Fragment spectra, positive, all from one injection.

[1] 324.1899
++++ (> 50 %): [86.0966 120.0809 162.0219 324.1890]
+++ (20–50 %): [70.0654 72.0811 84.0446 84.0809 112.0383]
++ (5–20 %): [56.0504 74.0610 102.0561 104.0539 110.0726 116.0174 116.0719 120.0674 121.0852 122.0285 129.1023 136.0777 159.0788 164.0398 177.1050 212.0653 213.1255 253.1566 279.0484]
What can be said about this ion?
Ion formula probably C14H27N3NaO4+. (p = 0.57). It comes off at 53 s.
Assigned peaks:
  m/z 324.1890 C14H27N3NaO4+ (precursor)
  m/z 212.0653 C6H11N3NaO4+
  m/z 159.0788 C9H12NaO+
  m/z 129.1023 C6H13N2O+
  m/z 120.0809 C8H10N+
  m/z 120.0674 C7H8N2+•
  m/z 86.0966 C5H12N+
  m/z 84.0809 C5H10N+
  m/z 84.0446 C4H6NO+
  m/z 74.0610 C3H8NO+
  m/z 72.0811 C4H10N+
  m/z 70.0654 C4H8N+
  m/z 56.0504 C3H6N+

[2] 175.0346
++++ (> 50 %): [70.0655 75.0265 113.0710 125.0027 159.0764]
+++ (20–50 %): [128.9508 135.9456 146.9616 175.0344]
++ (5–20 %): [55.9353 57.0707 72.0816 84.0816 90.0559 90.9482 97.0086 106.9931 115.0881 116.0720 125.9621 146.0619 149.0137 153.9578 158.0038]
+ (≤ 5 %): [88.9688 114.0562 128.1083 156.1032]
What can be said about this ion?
No formula scored well. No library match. It comes off at 81 s.

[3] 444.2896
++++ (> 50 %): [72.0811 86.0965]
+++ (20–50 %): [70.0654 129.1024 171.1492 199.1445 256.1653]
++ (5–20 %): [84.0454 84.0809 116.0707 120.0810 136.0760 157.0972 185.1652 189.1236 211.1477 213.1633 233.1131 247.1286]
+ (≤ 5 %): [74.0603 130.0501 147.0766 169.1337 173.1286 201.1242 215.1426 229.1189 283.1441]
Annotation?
Small ions: 120.0810 C8H10N+, 116.0707 C5H10NO2+, 86.0965 C5H12N+, 84.0809 C5H10N+, 84.0454 C4H6NO+, 72.0811 C4H10N+, 70.0654 C4H8N+. Commonly read as 86.0965 (leucine or isoleucine immonium), 70.0654 (proline immonium), though other structures fit. Candidate ion formulas, none certain: C22H42N3O4S+ 0.11. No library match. It comes off at 109 s.

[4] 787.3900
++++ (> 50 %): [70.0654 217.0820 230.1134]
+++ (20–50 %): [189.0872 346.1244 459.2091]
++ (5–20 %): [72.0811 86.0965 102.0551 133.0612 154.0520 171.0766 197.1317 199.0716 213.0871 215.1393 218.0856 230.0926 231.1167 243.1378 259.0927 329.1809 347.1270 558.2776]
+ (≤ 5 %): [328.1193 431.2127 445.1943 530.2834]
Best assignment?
Ion formula probably C38H55N6O12+. This ion alone may not settle the call. (p = 0.51). It comes off at 119 s.
Assigned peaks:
  m/z 558.2776 C24H40N5O10+
  m/z 459.2091 C19H31N4O9+
  m/z 243.1378 C16H19O2+
  m/z 230.1134 C9H16N3O4+
  m/z 230.0926 C12H12N3O2+
  m/z 215.1393 C10H19N2O3+
  m/z 197.1317 C15H17+
  m/z 171.0766 C7H11N2O3+
  m/z 133.0612 C4H9N2O3+
  m/z 102.0551 C4H8NO2+
  m/z 86.0965 C5H12N+
  m/z 72.0811 C4H10N+
  m/z 70.0654 C4H8N+

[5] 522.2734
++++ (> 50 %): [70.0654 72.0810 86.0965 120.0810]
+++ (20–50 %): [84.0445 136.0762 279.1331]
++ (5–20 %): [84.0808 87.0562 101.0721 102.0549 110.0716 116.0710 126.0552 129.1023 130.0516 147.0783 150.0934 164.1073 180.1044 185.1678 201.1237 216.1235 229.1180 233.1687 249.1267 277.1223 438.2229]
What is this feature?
Small ions: 136.0762 C8H10NO+, 120.0810 C8H10N+, 116.0710 C5H10NO2+, 102.0549 C4H8NO2+, 101.0721 C4H9N2O+, 87.0562 C3H7N2O+, 86.0965 C5H12N+, 84.0808 C5H10N+, 84.0445 C4H6NO+, 72.0810 C4H10N+, 70.0654 C4H8N+. Commonly read as 136.0762 (tyrosine immonium), 120.0810 (phenylalanine immonium), 86.0965 (leucine or isoleucine immonium), though other structures fit. No formula scored well. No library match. It comes off at 122 s.

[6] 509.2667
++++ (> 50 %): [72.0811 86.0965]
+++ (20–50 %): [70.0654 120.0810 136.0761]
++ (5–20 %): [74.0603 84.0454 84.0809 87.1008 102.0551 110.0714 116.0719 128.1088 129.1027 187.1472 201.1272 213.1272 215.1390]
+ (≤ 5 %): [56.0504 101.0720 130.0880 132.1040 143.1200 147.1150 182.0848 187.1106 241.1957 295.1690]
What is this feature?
Small ions: 136.0761 C8H10NO+, 129.1027 C6H13N2O+, 120.0810 C8H10N+, 102.0551 C4H8NO2+, 86.0965 C5H12N+, 84.0809 C5H10N+, 84.0454 C4H6NO+, 74.0603 C3H8NO+, 72.0811 C4H10N+, 70.0654 C4H8N+. Commonly read as 136.0761 (tyrosine immonium), 120.0810 (phenylalanine immonium), 86.0965 (leucine or isoleucine immonium), though other structures fit. No formula scored well. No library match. It comes off at 147 s.

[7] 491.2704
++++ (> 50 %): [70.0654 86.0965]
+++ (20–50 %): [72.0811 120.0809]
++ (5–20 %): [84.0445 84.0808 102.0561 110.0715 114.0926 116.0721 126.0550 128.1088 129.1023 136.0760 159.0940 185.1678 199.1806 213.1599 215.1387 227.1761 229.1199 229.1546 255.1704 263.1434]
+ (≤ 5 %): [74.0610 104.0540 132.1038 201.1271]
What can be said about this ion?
Small ions: 120.0809 C8H10N+, 86.0965 C5H12N+, 84.0808 C5H10N+, 84.0445 C4H6NO+, 72.0811 C4H10N+, 70.0654 C4H8N+. Commonly read as 120.0809 (phenylalanine immonium), 86.0965 (leucine or isoleucine immonium), 70.0654 (proline immonium), though other structures fit. No formula scored well. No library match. It comes off at 152 s.

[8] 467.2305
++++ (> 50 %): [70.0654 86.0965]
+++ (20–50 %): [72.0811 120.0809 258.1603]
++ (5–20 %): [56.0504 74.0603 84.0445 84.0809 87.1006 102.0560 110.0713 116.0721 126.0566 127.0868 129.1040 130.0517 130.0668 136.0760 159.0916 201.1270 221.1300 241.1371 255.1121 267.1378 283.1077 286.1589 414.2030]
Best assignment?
Small ions: 159.0916 C10H11N2+, 120.0809 C8H10N+, 102.0560 C4H8NO2+, 86.0965 C5H12N+, 84.0809 C5H10N+, 84.0445 C4H6NO+, 74.0603 C3H8NO+, 72.0811 C4H10N+, 70.0654 C4H8N+, 56.0504 C3H6N+. Commonly read as 159.0916 (tryptophan immonium), 120.0809 (phenylalanine immonium), 86.0965 (leucine or isoleucine immonium), though other structures fit. No formula scored well. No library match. It comes off at 154 s.

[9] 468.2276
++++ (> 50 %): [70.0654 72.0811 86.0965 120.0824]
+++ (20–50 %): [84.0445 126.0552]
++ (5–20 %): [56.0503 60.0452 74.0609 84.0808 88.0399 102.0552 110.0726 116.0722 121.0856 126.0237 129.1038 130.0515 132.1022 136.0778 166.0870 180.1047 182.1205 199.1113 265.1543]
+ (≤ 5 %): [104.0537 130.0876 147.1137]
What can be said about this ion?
Small ions: 102.0552 C4H8NO2+, 88.0399 C3H6NO2+, 86.0965 C5H12N+, 84.0808 C5H10N+, 84.0445 C4H6NO+, 74.0609 C3H8NO+, 72.0811 C4H10N+, 70.0654 C4H8N+, 60.0452 C2H6NO+, 56.0503 C3H6N+. Commonly read as 86.0965 (leucine or isoleucine immonium), 84.0445 (glutamate or glutamine fragment), 70.0654 (proline immonium), though other structures fit. No formula scored well. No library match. It comes off at 163 s.

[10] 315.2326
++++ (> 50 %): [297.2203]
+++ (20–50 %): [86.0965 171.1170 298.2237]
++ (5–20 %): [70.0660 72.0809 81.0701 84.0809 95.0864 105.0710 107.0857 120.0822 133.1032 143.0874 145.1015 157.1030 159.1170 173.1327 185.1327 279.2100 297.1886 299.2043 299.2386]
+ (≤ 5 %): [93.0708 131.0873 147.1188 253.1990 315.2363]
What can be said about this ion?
Small ions: 173.1327 C13H17+, 171.1170 C13H15+, 159.1170 C12H15+, 145.1015 C11H13+, 107.0857 C8H11+, 105.0710 C8H9+, 95.0864 C7H11+, 86.0965 C5H12N+, 84.0809 C5H10N+, 81.0701 C6H9+, 72.0809 C4H10N+, 70.0660 C4H8N+. Commonly read as 86.0965 (leucine or isoleucine immonium), though other structures fit. No formula scored well. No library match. It comes off at 174 s.

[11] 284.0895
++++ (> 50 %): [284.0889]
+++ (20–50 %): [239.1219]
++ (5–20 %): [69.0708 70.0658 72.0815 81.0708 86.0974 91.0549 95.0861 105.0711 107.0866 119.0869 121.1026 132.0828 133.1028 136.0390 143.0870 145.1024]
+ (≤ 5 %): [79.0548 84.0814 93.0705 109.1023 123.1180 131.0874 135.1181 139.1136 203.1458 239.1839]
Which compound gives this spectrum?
Ion formula C14H15NNaO4+; adduct and structure open. This ion alone may not settle the call. It comes off at 183 s.

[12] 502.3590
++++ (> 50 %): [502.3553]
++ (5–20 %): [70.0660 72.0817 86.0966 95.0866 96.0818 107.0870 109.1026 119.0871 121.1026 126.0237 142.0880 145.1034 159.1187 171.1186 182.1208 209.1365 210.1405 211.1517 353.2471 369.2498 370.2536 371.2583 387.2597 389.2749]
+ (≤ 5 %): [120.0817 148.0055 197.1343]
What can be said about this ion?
Small ions: 120.0817 C8H10N+, 96.0818 C6H10N+, 95.0866 C7H11+, 86.0966 C5H12N+, 72.0817 C4H10N+, 70.0660 C4H8N+. Commonly read as 120.0817 (phenylalanine immonium), 86.0966 (leucine or isoleucine immonium), 70.0660 (proline immonium), though other structures fit. No formula scored well. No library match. It comes off at 213 s.

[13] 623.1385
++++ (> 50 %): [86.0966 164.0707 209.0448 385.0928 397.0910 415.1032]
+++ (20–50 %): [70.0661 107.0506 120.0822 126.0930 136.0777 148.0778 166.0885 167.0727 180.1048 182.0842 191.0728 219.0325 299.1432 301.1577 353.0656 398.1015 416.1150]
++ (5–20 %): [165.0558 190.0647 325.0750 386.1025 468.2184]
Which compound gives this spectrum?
Small ions: 86.0966 C5H12N+, 70.0661 C4H8N+. Commonly read as 86.0966 (leucine or isoleucine immonium), 70.0661 (proline immonium), though other structures fit. No formula scored well. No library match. It comes off at 217 s.

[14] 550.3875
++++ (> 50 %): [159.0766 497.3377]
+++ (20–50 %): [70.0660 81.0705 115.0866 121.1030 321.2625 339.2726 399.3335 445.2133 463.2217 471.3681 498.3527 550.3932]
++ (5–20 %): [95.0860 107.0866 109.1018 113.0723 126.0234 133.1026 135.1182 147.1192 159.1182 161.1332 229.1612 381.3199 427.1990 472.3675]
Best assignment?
Ion formula probably C30H52N3O6+. Likely class: Steroids and steroid derivatives. (p = 0.80). It comes off at 255 s.
Assigned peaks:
  m/z 498.3527 C26H48N3O6+ loss of C4H4
  m/z 497.3377 C30H45N2O4+ loss of 2 H2O + NH3
  m/z 472.3675 C29H48N2O3+•
  m/z 161.1332 C12H17+
  m/z 159.0766 C6H11N2O3+
  m/z 115.0866 C5H11N2O+
  m/z 109.1018 C8H13+
  m/z 107.0866 C8H11+
  m/z 95.0860 C7H11+
  m/z 81.0705 C6H9+
  m/z 70.0660 C4H8N+

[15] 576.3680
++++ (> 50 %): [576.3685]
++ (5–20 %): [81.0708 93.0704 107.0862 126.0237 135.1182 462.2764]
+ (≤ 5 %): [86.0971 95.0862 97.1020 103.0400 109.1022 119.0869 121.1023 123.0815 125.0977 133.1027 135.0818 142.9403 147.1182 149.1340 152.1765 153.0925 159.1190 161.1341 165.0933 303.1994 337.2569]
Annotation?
Small ions: 123.0815 C8H11O+, 121.1023 C9H13+, 109.1022 C8H13+, 107.0862 C8H11+, 103.0400 C4H7O3+, 97.1020 C7H13+, 95.0862 C7H11+, 93.0704 C7H9+, 86.0971 C5H12N+, 81.0708 C6H9+. Commonly read as 86.0971 (leucine or isoleucine immonium), though other structures fit. No formula scored well. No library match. It comes off at 270 s.

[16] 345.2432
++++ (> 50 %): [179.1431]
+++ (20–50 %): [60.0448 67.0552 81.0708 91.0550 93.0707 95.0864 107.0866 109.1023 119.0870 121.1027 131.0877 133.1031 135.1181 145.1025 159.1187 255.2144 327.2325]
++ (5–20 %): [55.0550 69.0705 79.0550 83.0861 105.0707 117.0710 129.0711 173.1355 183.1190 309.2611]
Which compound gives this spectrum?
Ion formula C22H33O3+; adduct and structure open. This scan alone may not settle the call. (p = 0.97). It comes off at 296 s.
Assigned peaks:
  m/z 327.2325 C22H31O2+ loss of H2O
  m/z 179.1431 C12H19O+
  m/z 117.0710 C9H9+
  m/z 107.0866 C8H11+
  m/z 105.0707 C8H9+
  m/z 95.0864 C7H11+
  m/z 93.0707 C7H9+
  m/z 91.0550 C7H7+
  m/z 83.0861 C6H11+
  m/z 81.0708 C6H9+
  m/z 79.0550 C6H7+
  m/z 69.0705 C5H9+
  m/z 67.0552 C5H7+
  m/z 55.0550 C4H7+

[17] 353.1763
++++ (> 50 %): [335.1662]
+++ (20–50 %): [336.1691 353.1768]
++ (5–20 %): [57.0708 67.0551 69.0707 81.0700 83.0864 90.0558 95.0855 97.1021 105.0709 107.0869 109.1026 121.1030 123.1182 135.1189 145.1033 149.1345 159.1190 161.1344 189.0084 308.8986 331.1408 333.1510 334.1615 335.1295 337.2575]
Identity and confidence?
Mass differences fit H2O to 335.1662. Small ions: 105.0709 C8H9+, 97.1021 C7H13+, 95.0855 C7H11+, 90.0558 C3H8NO2+, 83.0864 C6H11+, 81.0700 C6H9+, 69.0707 C5H9+, 67.0551 C5H7+, 57.0708 C4H9+. No formula scored well. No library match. It comes off at 320 s.

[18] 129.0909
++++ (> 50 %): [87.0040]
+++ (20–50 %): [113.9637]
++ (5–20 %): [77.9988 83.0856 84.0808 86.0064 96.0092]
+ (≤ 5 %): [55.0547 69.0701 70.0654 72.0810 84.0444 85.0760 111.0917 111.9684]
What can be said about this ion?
Ion formula probably C7H13O2+. Much of the strong signal is not assigned to this ion. It comes off at 327 s.

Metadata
Organism or sample type: Mus musculus
Instrument: Q-Exactive
Study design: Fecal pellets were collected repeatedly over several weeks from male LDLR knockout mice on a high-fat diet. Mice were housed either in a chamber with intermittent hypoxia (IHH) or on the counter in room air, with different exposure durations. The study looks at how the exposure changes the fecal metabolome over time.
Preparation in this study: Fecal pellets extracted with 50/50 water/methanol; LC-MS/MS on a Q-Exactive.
Cage: 11
Time: collection 7
Setting: On counter
Medium: high-fat diet
Treatment: room air control
Latitude and longitude as deposited: 32.84 N, 117.26 W
Genotype: LDLR knockout
Dose: 4 weeks
Material: feces
Extract: 50/50 water/methanol
Dataset: Mouse Fecal Metabolites
Keywords: Mouse, Fecal, Feces
